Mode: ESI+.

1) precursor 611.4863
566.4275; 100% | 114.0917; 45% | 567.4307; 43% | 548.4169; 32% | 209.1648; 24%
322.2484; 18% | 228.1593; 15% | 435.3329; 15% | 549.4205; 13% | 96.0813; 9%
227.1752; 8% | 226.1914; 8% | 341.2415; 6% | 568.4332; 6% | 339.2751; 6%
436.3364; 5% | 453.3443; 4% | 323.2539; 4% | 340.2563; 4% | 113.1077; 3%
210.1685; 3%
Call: Low-mass fragments fit 114.0917 C6H12NO+, 96.0813 C6H10N+. Retention 2.6 min.

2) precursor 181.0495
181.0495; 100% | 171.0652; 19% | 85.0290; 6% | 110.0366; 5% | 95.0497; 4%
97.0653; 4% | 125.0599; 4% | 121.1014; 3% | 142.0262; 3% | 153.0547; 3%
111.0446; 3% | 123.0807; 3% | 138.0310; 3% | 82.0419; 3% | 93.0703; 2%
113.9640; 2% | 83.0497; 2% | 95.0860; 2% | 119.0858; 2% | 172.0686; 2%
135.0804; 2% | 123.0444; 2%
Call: Composition C9H9O4+; not identified further. May be an in-source fragment. Estimated probability 1.00. Retention 2.6 min.
Assigned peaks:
  181.0495 C9H9O4+ (precursor)
  153.0547 C8H9O3+ (CO lost)
  142.0262 C6H6O4+•
  138.0310 C7H6O3+•
  125.0599 C7H9O2+ (C2O2 lost)
  123.0444 C7H7O2+ (C2H2O2 lost)
  111.0446 C6H7O2+ (C3H2O2 lost)
  110.0366 C6H6O2+•
  97.0653 C6H9O+ (C3O3 lost)
  95.0497 C6H7O+ (C3H2O3 lost)
  93.0703 C7H9+ (C2O4 lost)
  85.0290 C4H5O2+ (C5H4O2 lost)
  83.0497 C5H7O+ (C4H2O3 lost)

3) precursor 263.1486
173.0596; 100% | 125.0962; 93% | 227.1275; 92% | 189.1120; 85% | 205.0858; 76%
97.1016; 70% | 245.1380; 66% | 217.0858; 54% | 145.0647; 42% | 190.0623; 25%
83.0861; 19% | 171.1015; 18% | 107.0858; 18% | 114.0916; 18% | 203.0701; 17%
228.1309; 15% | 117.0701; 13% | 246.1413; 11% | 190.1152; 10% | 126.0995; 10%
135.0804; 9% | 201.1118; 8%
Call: Composition C12H23O6+; not identified further. Estimated probability 0.99. Retention 2.7 min.
Assigned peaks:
  245.1380 C12H21O5+ (H2O lost)
  227.1275 C12H19O4+ (2 H2O lost)
  201.1118 C10H17O4+ (C2H6O2 lost)
  189.1120 C9H17O4+ (C3H6O2 lost)
  171.1015 C9H15O3+ (C3H8O3 lost)
  145.0647 C10H9O+
  135.0804 C9H11O+
  125.0962 C8H13O+
  117.0701 C9H9+
  107.0858 C8H11+
  97.1016 C7H13+
  83.0861 C6H11+

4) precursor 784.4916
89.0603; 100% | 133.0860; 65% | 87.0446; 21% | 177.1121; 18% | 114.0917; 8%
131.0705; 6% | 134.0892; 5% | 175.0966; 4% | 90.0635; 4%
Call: Likely HO-PEG17-OH, OCCOCCOCCOCCOCCOCCOCCOCCOCCOCCOCCOCCOCCOCCOCCOCCOCCO (C34H70O18, [M+NH4]+). Class: Organooxygen compounds. Estimated probability 0.87. Retention 2.7 min.
Assigned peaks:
  177.1121 C8H17O4+
  175.0966 C8H15O4+
  131.0705 C6H11O3+
  89.0603 C4H9O2+
  87.0446 C4H7O2+
Candidates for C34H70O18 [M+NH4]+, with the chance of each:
  HO-PEG17-OH, OCCOCCOCCOCCOCCOCCOCCOCCOCCOCCOCCOCCOCCOCCOCCOCCOCCO: 87%
  other: 13%

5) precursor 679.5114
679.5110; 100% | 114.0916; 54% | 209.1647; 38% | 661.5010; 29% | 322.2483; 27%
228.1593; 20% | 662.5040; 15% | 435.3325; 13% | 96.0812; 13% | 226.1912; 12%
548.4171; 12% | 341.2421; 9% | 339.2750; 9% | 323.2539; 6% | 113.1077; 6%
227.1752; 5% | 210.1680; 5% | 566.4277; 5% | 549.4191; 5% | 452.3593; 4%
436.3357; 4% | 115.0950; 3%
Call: Losses from the precursor: H2O to 661.5010. Low-mass fragments fit 114.0916 C6H12NO+, 113.1077 C6H13N2+, 96.0812 C6H10N+. Tentative formulas, best first: C36H67N6O6+ 0.34. Retention 2.7 min.

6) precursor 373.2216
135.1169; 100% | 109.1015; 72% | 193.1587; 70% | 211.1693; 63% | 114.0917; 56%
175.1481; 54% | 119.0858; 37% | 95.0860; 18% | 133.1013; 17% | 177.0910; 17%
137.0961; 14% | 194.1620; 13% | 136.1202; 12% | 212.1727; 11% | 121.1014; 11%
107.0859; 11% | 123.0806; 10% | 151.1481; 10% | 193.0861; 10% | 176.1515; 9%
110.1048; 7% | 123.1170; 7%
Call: Ion C19H33O7+, likely [M+H]+ of C19H32O7; structure open. Class: Fatty Acyls. Estimated probability 0.97. Retention 2.7 min.
Assigned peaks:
  211.1693 C13H23O2+
  193.1587 C13H21O+
  193.0861 C11H13O3+
  177.0910 C11H13O2+
  175.1481 C13H19+
  151.1481 C11H19+
  137.0961 C9H13O+
  135.1169 C10H15+
  123.1170 C9H15+
  123.0806 C8H11O+
  121.1014 C9H13+
  119.0858 C9H11+
  109.1015 C8H13+
  107.0859 C8H11+
  95.0860 C7H11+
Candidates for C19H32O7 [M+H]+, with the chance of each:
  CC1=CC(=O)CC(C)(C)C1CCC(C)OC1OC(CO)C(O)C(O)C1O: 12%
  other: 88%

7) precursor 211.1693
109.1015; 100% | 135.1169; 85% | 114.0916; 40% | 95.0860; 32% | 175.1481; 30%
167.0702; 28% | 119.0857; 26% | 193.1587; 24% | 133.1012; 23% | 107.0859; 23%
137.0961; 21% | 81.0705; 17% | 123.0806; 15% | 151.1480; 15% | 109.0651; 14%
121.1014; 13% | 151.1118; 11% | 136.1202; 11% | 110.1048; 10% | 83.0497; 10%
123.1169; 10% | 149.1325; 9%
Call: Ion C13H23O2+, likely [M+H]+ of C13H22O2; structure open. Estimated probability 0.82. Retention 2.8 min.
Assigned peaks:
  193.1587 C13H21O+ (H2O lost)
  175.1481 C13H19+ (2 H2O lost)
  151.1480 C11H19+ (C2H4O2 lost)
  151.1118 C10H15O+ (C3H8O lost)
  149.1325 C11H17+ (C2H6O2 lost)
  137.0961 C9H13O+ (C4H10O lost)
  135.1169 C10H15+ (C3H8O2 lost)
  123.1169 C9H15+ (C4H8O2 lost)
  123.0806 C8H11O+ (C5H12O lost)
  121.1014 C9H13+ (C4H10O2 lost)
  109.1015 C8H13+
  109.0651 C7H9O+
  107.0859 C8H11+
  95.0860 C7H11+
  83.0497 C5H7O+
  81.0705 C6H9+

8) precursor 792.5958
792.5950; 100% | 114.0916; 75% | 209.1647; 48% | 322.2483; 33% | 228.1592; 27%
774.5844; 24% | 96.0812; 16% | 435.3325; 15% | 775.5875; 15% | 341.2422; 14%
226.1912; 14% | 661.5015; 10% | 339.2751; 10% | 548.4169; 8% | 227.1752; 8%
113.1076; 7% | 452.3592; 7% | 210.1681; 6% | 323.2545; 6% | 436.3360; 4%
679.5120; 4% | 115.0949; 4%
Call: Low-mass fragments fit 114.0916 C6H12NO+, 113.1076 C6H13N2+, 96.0812 C6H10N+. Retention 2.8 min.

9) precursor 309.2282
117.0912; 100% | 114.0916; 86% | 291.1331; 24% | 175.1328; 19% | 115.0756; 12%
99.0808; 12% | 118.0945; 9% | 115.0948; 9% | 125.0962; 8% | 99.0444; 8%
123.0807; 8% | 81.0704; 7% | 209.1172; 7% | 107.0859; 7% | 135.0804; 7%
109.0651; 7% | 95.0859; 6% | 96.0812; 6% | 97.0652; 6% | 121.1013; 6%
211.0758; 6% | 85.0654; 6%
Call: Ion C15H33O6+, likely [M+H]+ of C15H32O6; structure open. Class: Organooxygen compounds. This scan alone may not settle the call. Estimated probability 0.85. Retention 2.9 min.
Assigned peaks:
  175.1328 C9H19O3+
  135.0804 C9H11O+
  125.0962 C8H13O+
  123.0807 C8H11O+
  121.1013 C9H13+
  117.0912 C6H13O2+
  115.0756 C6H11O2+
  109.0651 C7H9O+
  107.0859 C8H11+
  99.0808 C6H11O+
  99.0444 C5H7O2+
  97.0652 C6H9O+
  95.0859 C7H11+
  85.0654 C5H9O+
  81.0704 C6H9+
Candidates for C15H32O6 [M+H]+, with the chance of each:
  PPG (5), CC(O)COC(C)COC(C)COC(C)COC(C)CO: 24%
  OCCCOCCCOCCCOCCCOCCCO: 5%
  CC(O)COCC(C)OC(C)COCC(C)OC(C)CO: 3%
  other: 68%

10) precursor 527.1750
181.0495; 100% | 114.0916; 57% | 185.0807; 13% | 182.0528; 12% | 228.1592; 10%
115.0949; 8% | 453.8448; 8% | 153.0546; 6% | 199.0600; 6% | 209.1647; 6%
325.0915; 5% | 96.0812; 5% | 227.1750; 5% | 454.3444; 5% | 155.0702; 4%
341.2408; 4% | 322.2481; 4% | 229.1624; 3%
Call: Tentatively COc1cc(C(=O)OCC2OC(Oc3cc(OC)c(OC)c(OC)c3)C(O)C(O)C2O)cc(OC)c1O or a related isomer (C24H30O13, [M+H]+). Class: Tannins. This scan alone may not settle the call. Estimated probability 0.52. Retention 2.9 min.
Assigned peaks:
  325.0915 C15H17O8+
  199.0600 C9H11O5+
  185.0807 C9H13O4+
  181.0495 C9H9O4+
  155.0702 C8H11O3+
  153.0546 C8H9O3+
Candidates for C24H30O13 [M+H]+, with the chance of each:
  COc1cc(C(=O)OCC2OC(Oc3cc(OC)c(OC)c(OC)c3)C(O)C(O)C2O)cc(OC)c1O: 11%
  COc1cc(OC)c(OC2OC(COC(=O)c3cc(OC)c(O)c(OC)c3)C(O)C(O)C2O)c(OC)c1 (in silico): 3%
  other: 86%

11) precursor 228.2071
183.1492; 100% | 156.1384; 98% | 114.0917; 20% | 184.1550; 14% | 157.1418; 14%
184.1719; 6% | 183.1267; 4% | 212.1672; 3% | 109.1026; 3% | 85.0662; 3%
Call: Tentative composition C12H26N3O+. The call may need more than this one scan. Estimated probability 0.71. Retention 2.9 min.
Assigned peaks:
  183.1492 C10H19N2O+ (C2H7N lost)
  156.1384 C9H18NO+ (C3H8N2 lost)
  114.0917 C6H12NO+

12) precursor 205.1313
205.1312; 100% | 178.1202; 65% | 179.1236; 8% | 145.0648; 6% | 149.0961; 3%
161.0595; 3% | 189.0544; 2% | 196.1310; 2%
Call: Tentative composition C10H18N2NaO+. Estimated probability 0.85. Retention 2.9 min.
Assigned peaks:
  205.1312 C10H18N2NaO+ (precursor)
  178.1202 C9H17NNaO+ (HCN lost)
  149.0961 C10H13O+ (H5N2Na lost)

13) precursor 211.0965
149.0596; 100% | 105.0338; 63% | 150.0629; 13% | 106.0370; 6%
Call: Likely 2-(2-Hydroxyethoxy)ethyl benzoate, O=C(OCCOCCO)c1ccccc1 (C11H14O4, [M+H]+). Estimated probability 0.76. Retention 2.9 min.
Assigned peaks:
  149.0596 C9H9O2+ (C2H6O2 lost)
  105.0338 C7H5O+ benzoyl
Candidates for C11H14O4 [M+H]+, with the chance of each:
  2-(2-Hydroxyethoxy)ethyl benzoate, O=C(OCCOCCO)c1ccccc1: 76%
  other: 24%

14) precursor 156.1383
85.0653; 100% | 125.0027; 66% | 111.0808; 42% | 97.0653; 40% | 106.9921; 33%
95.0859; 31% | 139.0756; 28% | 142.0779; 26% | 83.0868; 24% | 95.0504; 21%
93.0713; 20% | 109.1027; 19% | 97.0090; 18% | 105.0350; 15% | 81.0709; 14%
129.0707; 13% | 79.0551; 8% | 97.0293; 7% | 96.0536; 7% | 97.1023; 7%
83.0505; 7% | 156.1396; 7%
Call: Composition C9H18NO+; not identified further. Retention 3.0 min.

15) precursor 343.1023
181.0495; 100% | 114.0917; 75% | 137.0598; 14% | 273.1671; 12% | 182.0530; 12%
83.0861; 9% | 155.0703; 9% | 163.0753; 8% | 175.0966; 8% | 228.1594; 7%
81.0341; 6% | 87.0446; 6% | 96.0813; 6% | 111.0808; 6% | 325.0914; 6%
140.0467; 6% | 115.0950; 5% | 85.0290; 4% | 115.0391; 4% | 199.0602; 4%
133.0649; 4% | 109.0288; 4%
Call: Ion C15H19O9+, likely [M+H]+ of C15H18O9; structure open. Estimated probability 0.74. Retention 3.0 min.
Assigned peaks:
  325.0914 C15H17O8+ (H2O lost)
  181.0495 C9H9O4+
  175.0966 C8H15O4+
  163.0753 C10H11O2+
  155.0703 C8H11O3+
  137.0598 C8H9O2+
  111.0808 C7H11O+
  87.0446 C4H7O2+
  85.0290 C4H5O2+
  83.0861 C6H11+
  81.0341 C5H5O+

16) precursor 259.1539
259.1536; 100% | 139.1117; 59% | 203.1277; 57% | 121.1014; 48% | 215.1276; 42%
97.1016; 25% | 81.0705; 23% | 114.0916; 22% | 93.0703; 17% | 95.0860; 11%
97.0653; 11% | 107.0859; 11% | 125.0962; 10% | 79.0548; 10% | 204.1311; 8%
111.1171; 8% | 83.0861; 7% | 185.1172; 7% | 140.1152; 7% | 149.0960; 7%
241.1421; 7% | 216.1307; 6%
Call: Tentative composition C13H23O5+. Estimated probability 0.88. Retention 3.0 min.
Assigned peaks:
  259.1536 C13H23O5+ (precursor)
  215.1276 C11H19O4+ (C2H4O lost)
  203.1277 C10H19O4+ (C3H4O lost)
  185.1172 C10H17O3+ (C3H6O2 lost)
  149.0960 C10H13O+
  139.1117 C9H15O+
  125.0962 C8H13O+
  121.1014 C9H13+
  111.1171 C8H15+
  107.0859 C8H11+
  97.1016 C7H13+
  97.0653 C6H9O+
  95.0860 C7H11+
  93.0703 C7H9+
  83.0861 C6H11+
  81.0705 C6H9+
  79.0548 C6H7+
Candidates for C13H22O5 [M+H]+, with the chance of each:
  10-(oxiran-2-ylmethoxy)-10-oxodecanoic acid, O=C(O)CCCCCCCCC(=O)OCC1CO1: 25%
  other: 75%

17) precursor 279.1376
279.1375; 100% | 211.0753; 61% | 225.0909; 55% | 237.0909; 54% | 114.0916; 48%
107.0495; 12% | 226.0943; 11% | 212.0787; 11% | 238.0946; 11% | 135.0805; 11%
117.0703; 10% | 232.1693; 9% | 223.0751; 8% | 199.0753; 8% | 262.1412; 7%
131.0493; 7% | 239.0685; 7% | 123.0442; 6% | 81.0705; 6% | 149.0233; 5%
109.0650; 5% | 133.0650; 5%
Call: Tentatively Oc1ccc2cc1Oc1ccc(cc1)CCC=CC=CC2 or a related isomer (C19H18O2, [M+H]+). Estimated probability 0.51. Retention 3.1 min.
Assigned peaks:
  279.1375 C19H19O2+ (precursor)
  237.0909 C16H13O2+ (C3H6 lost)
  225.0909 C15H13O2+ (C4H6 lost)
  223.0751 C15H11O2+ (C4H8 lost)
  211.0753 C14H11O2+ (C5H8 lost)
  199.0753 C13H11O2+ (C6H8 lost)
  135.0805 C9H11O+
  133.0650 C9H9O+
  131.0493 C9H7O+
  123.0442 C7H7O2+
  117.0703 C9H9+
  109.0650 C7H9O+
  107.0495 C7H7O+
  81.0705 C6H9+
Candidates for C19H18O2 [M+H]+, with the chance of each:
  Oc1ccc2cc1Oc1ccc(cc1)CCC=CC=CC2: 37%
  Oc1ccc2cc1-c1cc(ccc1O)CCC=CC=CC2: 3%
  other: 60%

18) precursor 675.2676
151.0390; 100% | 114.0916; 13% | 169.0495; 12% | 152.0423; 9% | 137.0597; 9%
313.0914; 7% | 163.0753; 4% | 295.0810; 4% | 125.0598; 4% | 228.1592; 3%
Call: Tentatively COc1cc(CC(CO)C(CO)Cc2ccc(OC3OC(COC(=O)c4ccc(O)c(OC)c4)C(O)C(O)C3O)c(OC)c2)ccc1O or a related isomer (C34H42O14, [M+H]+). Estimated probability 0.52. Retention 3.2 min.
Assigned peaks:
  313.0914 C14H17O8+
  169.0495 C8H9O4+
  151.0390 C8H7O3+
  137.0597 C8H9O2+
Candidates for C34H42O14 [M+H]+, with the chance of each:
  COc1cc(CC(CO)C(CO)Cc2ccc(OC3OC(COC(=O)c4ccc(O)c(OC)c4)C(O)C(O)C3O)c(OC)c2)ccc1O: 41%
  other: 59%

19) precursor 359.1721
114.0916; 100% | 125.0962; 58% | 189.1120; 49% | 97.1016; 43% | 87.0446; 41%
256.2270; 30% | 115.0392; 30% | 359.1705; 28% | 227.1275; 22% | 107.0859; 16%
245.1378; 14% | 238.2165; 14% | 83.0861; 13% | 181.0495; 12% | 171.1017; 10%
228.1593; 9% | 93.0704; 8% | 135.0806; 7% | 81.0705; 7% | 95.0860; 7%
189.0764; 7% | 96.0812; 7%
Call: Low-mass fragments fit 125.0962 C8H13O+, 115.0392 C5H7O3+, 114.0916 C6H12NO+, 107.0859 C8H11+, 97.1016 C7H13+, 96.0812 C6H10N+, 95.0860 C7H11+, 93.0704 C7H9+, 87.0446 C4H7O2+, 83.0861 C6H11+, 81.0705 C6H9+. Retention 3.2 min.

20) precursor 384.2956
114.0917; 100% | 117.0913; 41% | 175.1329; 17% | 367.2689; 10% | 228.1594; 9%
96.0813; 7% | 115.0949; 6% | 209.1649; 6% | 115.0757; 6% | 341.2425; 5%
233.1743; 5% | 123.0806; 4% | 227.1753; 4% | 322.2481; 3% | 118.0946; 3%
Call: Tentative composition C18H42NO7+. This scan alone may not settle the call. Estimated probability 0.87. Retention 3.3 min.
Assigned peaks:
  367.2689 C18H39O7+ (NH3 lost)
  175.1329 C9H19O3+
  123.0806 C8H11O+
  117.0913 C6H13O2+
  115.0757 C6H11O2+

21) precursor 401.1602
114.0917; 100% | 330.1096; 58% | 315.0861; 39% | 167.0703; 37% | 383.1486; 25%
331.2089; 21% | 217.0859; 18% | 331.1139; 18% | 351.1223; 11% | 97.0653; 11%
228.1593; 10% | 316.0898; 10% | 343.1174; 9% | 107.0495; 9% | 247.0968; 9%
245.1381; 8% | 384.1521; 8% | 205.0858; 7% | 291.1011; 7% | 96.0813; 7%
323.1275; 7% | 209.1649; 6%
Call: Reads as calcium adduct ion (CaC16H29N2O7+). Estimated probability 0.50. Retention 3.3 min.

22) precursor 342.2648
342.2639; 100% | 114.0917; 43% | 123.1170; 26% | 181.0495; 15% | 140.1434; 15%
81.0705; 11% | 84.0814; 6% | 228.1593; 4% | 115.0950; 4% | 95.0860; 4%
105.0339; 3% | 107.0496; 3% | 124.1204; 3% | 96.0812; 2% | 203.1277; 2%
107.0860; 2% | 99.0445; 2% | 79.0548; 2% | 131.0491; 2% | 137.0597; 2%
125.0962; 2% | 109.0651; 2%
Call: Tentative composition C19H36NO4+. Estimated probability 0.58. Retention 3.3 min.
Assigned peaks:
  342.2639 C19H36NO4+ (precursor)
  228.1593 C12H22NO3+
  203.1277 C10H19O4+
  140.1434 C9H18N+
  137.0597 C8H9O2+
  131.0491 C9H7O+
  125.0962 C8H13O+
  123.1170 C9H15+
  114.0917 C6H12NO+
  109.0651 C7H9O+
  107.0860 C8H11+
  107.0496 C7H7O+
  105.0339 C7H5O+
  99.0445 C5H7O2+
  96.0812 C6H10N+
  95.0860 C7H11+
  84.0814 C5H10N+
  81.0705 C6H9+
  79.0548 C6H7+

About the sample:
Source given for the study: environmental samples
Mass spectrometer: Q Exactive
Preparation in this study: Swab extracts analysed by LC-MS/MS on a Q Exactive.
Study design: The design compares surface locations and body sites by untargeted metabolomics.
Material: car surface swab
Title: MS Human habitat Group 3
